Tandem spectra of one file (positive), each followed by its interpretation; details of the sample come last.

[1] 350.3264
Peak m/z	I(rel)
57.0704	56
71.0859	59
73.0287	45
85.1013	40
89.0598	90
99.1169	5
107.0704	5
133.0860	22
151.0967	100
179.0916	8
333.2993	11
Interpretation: Main product ions: 151.0967 C6H15O4+, 71.0859 C5H11+, 57.0704 C4H9+. Tentatively 2-[2-(2-tridecoxyethoxy)ethoxy]ethanol, CCCCCCCCCCCCCOCCOCCOCCO or a related isomer (C19H40O4, [M+NH4]+). Class: Organooxygen compounds. Observed at 162 s.
Ranked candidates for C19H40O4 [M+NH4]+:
- 35% 2-[2-(2-tridecoxyethoxy)ethoxy]ethanol, CCCCCCCCCCCCCOCCOCCOCCO
- 7% 2-[2-[2-(11-methyldodecoxy)ethoxy]ethoxy]ethanol, CC(C)CCCCCCCCCCOCCOCCOCCO
- 58% not listed

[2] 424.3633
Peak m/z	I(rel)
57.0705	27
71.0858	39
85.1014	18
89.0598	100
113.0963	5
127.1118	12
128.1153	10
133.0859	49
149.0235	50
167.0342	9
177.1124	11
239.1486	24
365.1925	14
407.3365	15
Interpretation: Tentatively Laureth-5, CCCCCCCCCCCCOCCOCCOCCOCCOCCO or a related isomer (C22H46O6, [M+NH4]+). Class: Organooxygen compounds. Observed at 162 s.
Ranked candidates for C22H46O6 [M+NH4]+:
- 58% Laureth-5, CCCCCCCCCCCCOCCOCCOCCOCCOCCO
- 7% CCCCCC(C)CCCCCOCCOCCOCCOCCOCCO
- 6% CCCCCCCCC(C)CCOCCOCCOCCOCCOCCO
- 3% CCCCCCC(C)CCCCOCCOCCOCCOCCOCCO
- 26% not listed

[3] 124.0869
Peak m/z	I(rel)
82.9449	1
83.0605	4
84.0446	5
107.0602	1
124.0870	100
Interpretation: Ion formula C6H10N3+; adduct and structure open. Observed at 163 s.

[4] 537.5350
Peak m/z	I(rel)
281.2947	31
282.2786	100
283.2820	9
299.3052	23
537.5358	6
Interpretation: Tentatively N-[2-(hexadecanoylamino)ethyl]hexadecanamide, CCCCCCCCCCCCCCCC(=O)NCCNC(=O)CCCCCCCCCCCCCCC or a related isomer (C34H68N2O2, [M+H]+). Class: Fatty Acyls. Observed at 163 s.
Ranked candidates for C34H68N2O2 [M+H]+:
- 40% N-[2-(hexadecanoylamino)ethyl]hexadecanamide, CCCCCCCCCCCCCCCC(=O)NCCNC(=O)CCCCCCCCCCCCCCC
- 60% not listed

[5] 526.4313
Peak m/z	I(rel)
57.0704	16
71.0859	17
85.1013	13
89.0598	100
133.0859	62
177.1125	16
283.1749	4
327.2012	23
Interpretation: Tentatively CCCCCCCCCCCCCOCCOCCOCCOCCOCCOCCOCCO or a related isomer (C27H56O8, [M+NH4]+). Class: Organooxygen compounds. Observed at 164 s.
Ranked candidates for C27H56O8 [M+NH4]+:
- 70% CCCCCCCCCCCCCOCCOCCOCCOCCOCCOCCOCCO
- 4% CC(C)CCCCCCCCCCOCCOCCOCCOCCOCCOCCOCCO
- 26% not listed

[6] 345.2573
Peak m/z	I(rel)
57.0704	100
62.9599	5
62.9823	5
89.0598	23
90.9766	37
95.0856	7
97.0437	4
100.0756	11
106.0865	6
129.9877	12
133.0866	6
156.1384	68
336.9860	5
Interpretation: Ion formula probably C17H34N3O4+. What was isolated is the M+1 isotope of that ion. Observed at 164 s.

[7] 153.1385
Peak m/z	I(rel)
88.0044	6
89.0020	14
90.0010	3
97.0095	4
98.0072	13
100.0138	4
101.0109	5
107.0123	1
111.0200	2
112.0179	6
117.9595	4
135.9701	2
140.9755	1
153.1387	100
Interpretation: Ion formula probably C9H17N2+. This scan alone may not settle the call. Observed at 165 s.

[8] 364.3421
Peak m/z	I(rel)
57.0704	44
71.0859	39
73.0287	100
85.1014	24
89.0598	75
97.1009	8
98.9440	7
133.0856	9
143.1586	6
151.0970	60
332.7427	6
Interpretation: Main product ions: 151.0970 C6H15O4+, 73.0287 C3H5O2+, 57.0704 C4H9+. Tentatively 2-[2-(2-tetradecoxyethoxy)ethoxy]ethanol, CCCCCCCCCCCCCCOCCOCCOCCO or a related isomer (C20H42O4, [M+NH4]+). Class: Organooxygen compounds. Observed at 166 s.
Ranked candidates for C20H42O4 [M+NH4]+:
- 43% 2-[2-(2-tetradecoxyethoxy)ethoxy]ethanol, CCCCCCCCCCCCCCOCCOCCOCCO
- 57% not listed
